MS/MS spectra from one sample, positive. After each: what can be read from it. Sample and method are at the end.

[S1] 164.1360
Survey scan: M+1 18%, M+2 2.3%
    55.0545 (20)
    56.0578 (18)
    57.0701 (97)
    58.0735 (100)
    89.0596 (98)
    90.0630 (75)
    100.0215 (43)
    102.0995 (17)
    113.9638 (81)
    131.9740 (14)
No confident match or formula. RT 13.3 min.

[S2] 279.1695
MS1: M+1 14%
    69.0700 (5) (C5H9+)
    86.0964 (100) (C5H12N+)
    120.0808 (8) (C8H10N+)
    166.0863 (5) (C9H12NO2+)
Likely H-Ile-Phe, CCC(C)C(N)C(=O)NC(Cc1ccccc1)C(=O)O or a close isomer (C15H22N2O3, [M+H]+). Class: Carboxylic acids and derivatives. RT 13.2 min.
Possible structures for C15H22N2O3 [M+H]+ (probability): H-Ile-Phe, CCC(C)C(N)C(=O)NC(Cc1ccccc1)C(=O)O 18% | H-Leu-Phe-OH, CC(C)CC(N)C(=O)NC(Cc1ccccc1)C(=O)O 18% | not listed 64%

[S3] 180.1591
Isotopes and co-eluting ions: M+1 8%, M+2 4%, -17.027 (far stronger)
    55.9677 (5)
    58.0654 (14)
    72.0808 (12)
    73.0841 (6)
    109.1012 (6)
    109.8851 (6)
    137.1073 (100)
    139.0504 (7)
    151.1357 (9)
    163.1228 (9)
Unknown. RT 13.5 min.

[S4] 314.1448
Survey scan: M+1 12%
    58.0653 (6) (C3H8N+)
    80.9478 (4)
    137.0458 (100) (C5H5N4O+)
    181.0097 (2)
Best ion formula, uncertain: C12H20N5O5+. RT 13.3 min.

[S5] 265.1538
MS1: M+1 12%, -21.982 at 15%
    72.0808 (4) (C4H10N+)
    118.0862 (2)
    120.0808 (100) (C8H10N+)
Likely Phenylalanylvaline, CC(C)C(NC(=O)C(N)Cc1ccccc1)C(=O)O or a close isomer (C14H20N2O3, [M+H]+). Class: Carboxylic acids and derivatives. RT 13.3 min.
Possible structures for C14H20N2O3 [M+H]+ (probability): Phenylalanylvaline, CC(C)C(NC(=O)C(N)Cc1ccccc1)C(=O)O 79% | not listed 21%

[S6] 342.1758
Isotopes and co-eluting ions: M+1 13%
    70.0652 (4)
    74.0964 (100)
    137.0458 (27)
Ranked ion formulas (unconfirmed): C14H24N5O5+ (100% of fragment height). The first would be C14H23N5O5 as [M+H]+. Assuming C14H24N5O5+: fragments: 137.0458 C5H5N4O+, 74.0964 C4H12N+, 70.0652 C4H8N+. RT 13.4 min.

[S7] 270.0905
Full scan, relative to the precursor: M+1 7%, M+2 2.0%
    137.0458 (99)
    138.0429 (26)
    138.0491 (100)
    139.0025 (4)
Ion formula C10H13N4O5+; adduct and structure open. What was isolated is the M+1 isotope of that ion. RT 13.2 min.

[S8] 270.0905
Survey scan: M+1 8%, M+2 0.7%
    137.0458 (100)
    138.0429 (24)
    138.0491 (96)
[M+H]+ of C10H12N4O5; best candidate, uncertain: Inosine, O=c1nc[nH]c2c1ncn2C1OC(CO)C(O)C1O. What was isolated is the M+1 isotope of that ion. RT 13.5 min.

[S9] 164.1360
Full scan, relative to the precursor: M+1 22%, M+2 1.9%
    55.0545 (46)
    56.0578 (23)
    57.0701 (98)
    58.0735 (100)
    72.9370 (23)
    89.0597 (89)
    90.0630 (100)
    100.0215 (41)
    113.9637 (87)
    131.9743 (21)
No annotation. RT 13.5 min.

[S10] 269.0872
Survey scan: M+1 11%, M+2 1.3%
    111.0076 (2)
    136.0618 (4)
    137.0458 (100) (C5H5N4O+ (piece *n1cnc2c(=O)nc[nH]c21))
    139.0026 (12)
    157.0132 (3)
Likely Inosine, O=c1nc[nH]c2c1ncn2C1OC(CO)C(O)C1O (C10H12N4O5, [M+H]+). Class: Purine nucleosides. RT 13.2 min.
Possible structures for C10H12N4O5 [M+H]+ (probability): Inosine, O=c1nc[nH]c2c1ncn2C1OC(CO)C(O)C1O 74% | Allopurinol riboside, OCC1OC(n2ncc3c(O)ncnc32)C(O)C1O 8% | not listed 18%

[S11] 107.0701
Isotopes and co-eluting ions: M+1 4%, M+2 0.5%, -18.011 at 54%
    63.0442 (7) (C2H7O2+ (C2H4O lost))
    89.0597 (100) (C4H9O2+ (H2O lost))
    107.0703 (4) (precursor)
[M+H]+ of C4H10O3; a weak lead is Diethylene glycol, OCCOCCO or something close to it. Class: Organooxygen compounds. RT 13.2 min.
Possible structures for C4H10O3 [M+H]+ (probability): Diethylene glycol, OCCOCCO 47% | not listed 53%

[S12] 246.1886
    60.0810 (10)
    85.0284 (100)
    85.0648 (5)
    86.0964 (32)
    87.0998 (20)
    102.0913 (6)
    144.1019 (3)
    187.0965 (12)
C12H25N2O3+; most likely C12H24N2O3 as [M+H]+. No structure assigned. Class: Carboxylic acids and derivatives. What was isolated is the M+1 isotope of that ion. The spectrum may be mixed. RT 13.2 min.

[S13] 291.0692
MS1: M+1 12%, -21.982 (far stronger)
    159.0277 (100) (C5H4N4NaO+)
[M+Na]+ of C10H12N4O5; best candidate, uncertain: Inosine, O=c1nc[nH]c2c1ncn2C1OC(CO)C(O)C1O. Another ion of the same compound would help confirm this. RT 13.5 min.

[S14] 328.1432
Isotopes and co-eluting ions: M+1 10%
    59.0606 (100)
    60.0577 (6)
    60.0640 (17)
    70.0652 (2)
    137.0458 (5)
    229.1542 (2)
Small ions: 59.0606 C2H7N2+. Ranked ion formulas (unconfirmed): C21H18N3O+ (50% of fragment height); C13H22N5O3S+ (66% of fragment height). RT 13.3 min.

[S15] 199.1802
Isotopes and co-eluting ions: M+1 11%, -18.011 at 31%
    58.0654 (38) (C3H8N+)
    69.0699 (4) (C5H9+)
    84.0807 (25) (C5H10N+ tetrahydropyridinium (piperidine type))
    86.0964 (12) (C5H12N+)
    116.9719 (6)
    123.1168 (56) (C9H15+ (C2H8N2O lost))
    126.0913 (84) (C7H12NO+ (C4H11N lost))
    175.9852 (6)
    182.1539 (23) (C11H20NO+ (NH3 lost))
    199.1805 (100) (precursor)
Likely N-(2,2,6,6-tetramethylpiperidin-4-yl)acetamide, CC(=O)NC1CC(C)(C)NC(C)(C)C1 (C11H22N2O, [M+H]+). Class: Piperidines. RT 13.5 min.
Possible structures for C11H22N2O [M+H]+ (probability): N-(2,2,6,6-tetramethylpiperidin-4-yl)acetamide, CC(=O)NC1CC(C)(C)NC(C)(C)C1 75% | not listed 25%

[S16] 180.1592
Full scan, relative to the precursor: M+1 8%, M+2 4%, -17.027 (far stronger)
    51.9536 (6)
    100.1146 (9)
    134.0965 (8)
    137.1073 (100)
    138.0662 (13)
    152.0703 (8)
No annotation. RT 13.2 min.

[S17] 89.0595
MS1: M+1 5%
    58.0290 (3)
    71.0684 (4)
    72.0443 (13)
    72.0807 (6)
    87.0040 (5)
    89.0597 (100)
Best ion formula, uncertain: C4H9O2+. Another ion of the same compound would help confirm this. RT 13.6 min.

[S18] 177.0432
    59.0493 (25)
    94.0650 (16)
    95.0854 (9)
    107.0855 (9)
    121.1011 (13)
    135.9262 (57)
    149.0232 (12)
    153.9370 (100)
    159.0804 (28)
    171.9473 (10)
Small ions: 94.0650 C6H8N+, 59.0493 C3H7O+. RT 13.5 min.

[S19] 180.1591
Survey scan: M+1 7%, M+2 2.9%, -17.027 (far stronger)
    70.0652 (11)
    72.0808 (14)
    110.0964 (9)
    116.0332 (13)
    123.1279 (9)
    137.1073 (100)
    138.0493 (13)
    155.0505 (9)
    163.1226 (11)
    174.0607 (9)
No annotation. RT 13.6 min.

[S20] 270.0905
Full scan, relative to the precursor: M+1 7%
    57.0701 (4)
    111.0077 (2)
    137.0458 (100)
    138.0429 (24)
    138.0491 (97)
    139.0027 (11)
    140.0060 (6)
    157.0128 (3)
[M+H]+ of C10H12N4O5; best candidate, uncertain: Inosine, O=c1nc[nH]c2c1ncn2C1OC(CO)C(O)C1O. What was isolated is the M+1 isotope of that ion. RT 13.7 min.

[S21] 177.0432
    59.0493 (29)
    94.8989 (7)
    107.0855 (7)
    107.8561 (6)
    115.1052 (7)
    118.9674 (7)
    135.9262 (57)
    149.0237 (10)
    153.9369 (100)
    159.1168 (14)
Small ions: 59.0493 C3H7O+. RT 13.7 min.

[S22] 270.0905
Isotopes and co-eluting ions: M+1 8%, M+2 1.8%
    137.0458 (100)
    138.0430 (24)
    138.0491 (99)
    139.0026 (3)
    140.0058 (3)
[M+H]+ of C10H12N4O5; best candidate, uncertain: Inosine, O=c1nc[nH]c2c1ncn2C1OC(CO)C(O)C1O. What was isolated is the M+1 isotope of that ion. RT 13.4 min.

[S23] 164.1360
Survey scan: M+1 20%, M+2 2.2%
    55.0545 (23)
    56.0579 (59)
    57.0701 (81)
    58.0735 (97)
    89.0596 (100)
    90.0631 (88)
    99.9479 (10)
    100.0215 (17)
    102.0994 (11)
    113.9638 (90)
No annotation. RT 13.6 min.

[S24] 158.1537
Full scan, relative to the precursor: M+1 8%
    57.0701 (1) (C4H9+)
    58.0654 (20) (C3H8N+)
    72.0808 (1) (C4H10N+ (C5H10O lost))
    85.0647 (2) (C5H9O+ (C4H11N lost))
    102.0913 (4) (C5H12NO+ (C4H8 lost))
    116.9718 (2)
    122.0964 (1)
    123.1168 (5) (C9H15+ (H2O + NH3 lost))
    152.9692 (1)
    158.1539 (100) (precursor)
Likely 2,2,6,6-Tetramethyl-4-piperidinol, CC1(C)CC(O)CC(C)(C)N1 (C9H19NO, [M+H]+). RT 13.3 min.
Possible structures for C9H19NO [M+H]+ (probability): 2,2,6,6-Tetramethyl-4-piperidinol, CC1(C)CC(O)CC(C)(C)N1 76% | not listed 24%

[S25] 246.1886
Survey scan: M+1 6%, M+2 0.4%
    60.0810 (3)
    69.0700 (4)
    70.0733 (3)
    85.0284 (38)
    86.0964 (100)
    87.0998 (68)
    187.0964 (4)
C12H25N2O3+; most likely C12H24N2O3 as [M+H]+. No structure assigned. Class: Carboxylic acids and derivatives. What was isolated is the M+1 isotope of that ion. RT 13.5 min.

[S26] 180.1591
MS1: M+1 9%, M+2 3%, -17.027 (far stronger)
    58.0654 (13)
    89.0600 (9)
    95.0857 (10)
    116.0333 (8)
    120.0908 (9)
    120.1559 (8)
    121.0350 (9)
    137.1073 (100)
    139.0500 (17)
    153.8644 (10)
Not annotated. RT 13.3 min.

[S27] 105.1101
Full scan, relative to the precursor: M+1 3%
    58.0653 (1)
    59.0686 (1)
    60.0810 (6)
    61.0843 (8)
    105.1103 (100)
Ion formula C5H14NO+; adduct and structure open. What was isolated is the M+1 isotope of that ion. RT 13.7 min.

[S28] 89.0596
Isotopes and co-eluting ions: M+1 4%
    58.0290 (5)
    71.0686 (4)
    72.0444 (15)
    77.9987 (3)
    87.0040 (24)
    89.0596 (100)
Best ion formula, uncertain: C4H9O2+. RT 13.2 min.

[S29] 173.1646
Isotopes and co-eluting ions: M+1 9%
    56.0498 (3)
    74.0600 (100) (C3H8NO+ (C6H13N lost))
    83.0855 (6) (C6H11+ (C3H10N2O lost))
    90.9032 (3)
    100.0757 (6) (C5H10NO+ (C4H11N lost))
    131.9298 (5)
    138.1277 (2)
    149.9404 (6)
    156.1383 (14) (C9H18NO+ (NH3 lost))
    173.1649 (81) (precursor)
[M+H]+ of C9H20N2O; best candidate, uncertain: 1-hydroxy-2,2,6,6-tetramethylpiperidin-4-amine, CC1(C)CC(N)CC(C)(C)N1O. Class: Piperidines. RT 13.3 min.
Possible structures for C9H20N2O [M+H]+ (probability): 1-hydroxy-2,2,6,6-tetramethylpiperidin-4-amine, CC1(C)CC(N)CC(C)(C)N1O 53% | not listed 47%

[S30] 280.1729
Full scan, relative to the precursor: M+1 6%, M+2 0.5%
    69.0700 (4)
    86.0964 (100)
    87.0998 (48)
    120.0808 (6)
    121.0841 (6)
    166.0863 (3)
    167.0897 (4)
[M+H]+ of C15H22N2O3; a weak lead is H-Ile-Phe, CCC(C)C(N)C(=O)NC(Cc1ccccc1)C(=O)O or something close to it. Class: Carboxylic acids and derivatives. What was isolated is the M+1 isotope of that ion. RT 13.2 min.

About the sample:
Organism or sample type: Mus musculus
Mass spectrometer: Thermo Exactive Plus Orbitrap
Run details: method: HILIC, positive mode; genotype: wild type; time: 9 h; material: bone marrow-derived macrophages; treatment: cystine starvation; chromatography: HILIC; XBridge BEH Amide (150 x 2.1mm, 2.5um)
Study: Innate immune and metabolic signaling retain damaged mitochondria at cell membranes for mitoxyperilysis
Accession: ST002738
